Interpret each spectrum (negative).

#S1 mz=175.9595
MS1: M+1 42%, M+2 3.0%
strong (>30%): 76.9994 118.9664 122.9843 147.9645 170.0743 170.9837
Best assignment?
Likely inorganic or metal-containing ion. Confidence 0.65. RT 40.5 min. Energy setting: 37.

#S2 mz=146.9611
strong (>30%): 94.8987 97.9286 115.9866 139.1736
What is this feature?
Likely inorganic or metal-containing ion. Confidence 0.65. RT 41.2 min. Energy setting: 37.

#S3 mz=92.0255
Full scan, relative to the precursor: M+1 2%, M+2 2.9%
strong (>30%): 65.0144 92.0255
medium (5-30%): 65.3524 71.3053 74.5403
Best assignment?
Best ion formula, uncertain: C4H2N3-. May be an in-source fragment. Confidence 0.81. RT 40.7 min. Energy setting: 37.
Assigned peaks: 65.0144 C3HN2-; 92.0255 C4H2N3- (precursor)

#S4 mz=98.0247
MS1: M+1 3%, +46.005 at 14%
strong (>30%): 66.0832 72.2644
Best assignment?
Best ion formula, uncertain: C4H4NO2-. This ion alone may not settle the call. Some main peaks are unassigned, so the spectrum may be mixed. RT 39.8 min. Energy setting: 37.

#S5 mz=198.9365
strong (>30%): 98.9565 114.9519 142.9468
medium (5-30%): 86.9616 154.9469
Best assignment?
Likely inorganic or metal-containing ion. Confidence 0.65. RT 39.7 min. Energy setting: 37.

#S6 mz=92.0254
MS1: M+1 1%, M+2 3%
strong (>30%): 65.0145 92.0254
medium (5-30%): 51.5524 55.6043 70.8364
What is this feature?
Best ion formula, uncertain: C4H2N3-. May be an in-source fragment. Confidence 0.72. RT 39.4 min. Energy setting: 37.
Assigned peaks: 65.0145 C3HN2-; 92.0254 C4H2N3- (precursor)

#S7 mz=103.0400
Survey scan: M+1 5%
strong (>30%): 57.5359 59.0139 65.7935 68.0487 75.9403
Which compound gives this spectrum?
Ion formula C4H7O3-; adduct and structure open. Some main peaks are unassigned, so the spectrum may be mixed. RT 40.0 min. Energy setting: 37.

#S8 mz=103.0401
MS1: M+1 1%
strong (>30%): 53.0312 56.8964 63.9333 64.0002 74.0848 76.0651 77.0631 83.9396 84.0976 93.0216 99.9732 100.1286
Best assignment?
Ion formula C4H7O3-; adduct and structure open. Some main peaks are unassigned, so the spectrum may be mixed. RT 39.1 min. Energy setting: 37.

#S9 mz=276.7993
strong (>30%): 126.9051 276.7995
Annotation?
Likely inorganic or metal-containing ion. Confidence 0.65. RT 39.5 min. Energy setting: 37.

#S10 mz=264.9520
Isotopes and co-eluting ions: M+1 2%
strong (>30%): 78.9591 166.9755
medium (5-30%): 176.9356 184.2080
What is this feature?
Tentatively 2,3-Bisphosphoglyceric acid, O=C(O)C(COP(=O)(O)O)OP(=O)(O)O or a related isomer (C3H8O10P2, [M-H]-). Likely class: Organooxygen compounds. Confidence 0.60. RT 39.9 min. Energy setting: 37.
Assigned peaks: 78.9591 O3P-; 166.9755 C3H4O6P-; 176.9356 H3O7P2-
Possible structures for C3H8O10P2 [M-H]- (probability): 2,3-Bisphosphoglyceric acid, O=C(O)C(COP(=O)(O)O)OP(=O)(O)O (0.40); O=C(O)C(CO)OP(=O)(O)OP(=O)(O)O (0.03); none of these (0.57)

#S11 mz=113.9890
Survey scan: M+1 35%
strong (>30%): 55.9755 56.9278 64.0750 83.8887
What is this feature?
Likely inorganic or metal-containing ion. Confidence 0.65. RT 41.4 min. Energy setting: 37.

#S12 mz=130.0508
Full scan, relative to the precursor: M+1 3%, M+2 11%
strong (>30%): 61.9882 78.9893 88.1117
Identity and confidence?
Best ion formula, uncertain: C5H8NO3-. RT 40.6 min. Energy setting: 37.

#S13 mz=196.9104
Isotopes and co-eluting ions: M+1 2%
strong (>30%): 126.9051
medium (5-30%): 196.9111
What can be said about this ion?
Likely inorganic or metal-containing ion. Confidence 0.65. RT 40.1 min. Energy setting: 37.

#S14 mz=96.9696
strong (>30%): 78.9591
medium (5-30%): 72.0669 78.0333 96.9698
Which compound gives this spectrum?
Best ion formula, uncertain: CH2ClO3-. Confidence 0.71. RT 41.3 min. Energy setting: 37.
Assigned peaks: 78.9591 CClO2-; 96.9698 CH2ClO3- (precursor)
Possible structures for CH3ClO3 [M-H]- (probability): chloromethanetriol, OC(O)(O)Cl (0.14); none of these (0.86)

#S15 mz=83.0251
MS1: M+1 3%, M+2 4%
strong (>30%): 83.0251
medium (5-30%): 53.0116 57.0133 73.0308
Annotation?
Ion C3H3N2O-, likely [M-H]- of C3H4N2O; structure open. RT 39.8 min. Energy setting: 37.

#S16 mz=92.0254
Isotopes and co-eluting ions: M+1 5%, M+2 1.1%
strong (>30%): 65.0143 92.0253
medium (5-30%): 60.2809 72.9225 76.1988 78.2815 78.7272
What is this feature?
Best ion formula, uncertain: C4H2N3-. May be an in-source fragment. Confidence 0.74. RT 39.8 min. Energy setting: 37.
Assigned peaks: 65.0143 C3HN2-; 92.0253 C4H2N3- (precursor)

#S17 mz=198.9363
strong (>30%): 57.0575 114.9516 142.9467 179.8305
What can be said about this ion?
Likely inorganic or metal-containing ion. Confidence 0.65. RT 40.1 min. Energy setting: 37.

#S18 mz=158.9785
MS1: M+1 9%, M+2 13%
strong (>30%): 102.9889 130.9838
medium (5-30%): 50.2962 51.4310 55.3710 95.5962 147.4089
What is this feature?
Reads as magnesium adduct ion (MgC3H3O6-). Confidence 0.86. RT 41.2 min. Energy setting: 37.

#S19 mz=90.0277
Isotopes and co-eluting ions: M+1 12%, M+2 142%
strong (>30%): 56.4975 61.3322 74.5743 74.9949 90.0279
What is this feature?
Best ion formula, uncertain: C3H5O3-. The selected precursor is its M+1 isotope peak. RT 41.2 min. Energy setting: 37.

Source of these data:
Source: Mus musculus
Acquired on: Thermo Q Exactive Plus Orbitrap
Genotype: GLS2 knockout
Treatment: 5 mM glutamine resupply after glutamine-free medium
Time: 60 min after glutamine
Material: primary hepatocytes
Run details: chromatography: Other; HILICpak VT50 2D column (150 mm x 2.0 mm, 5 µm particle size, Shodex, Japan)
Project: GLS2KO vs WT mouse hepatocytes
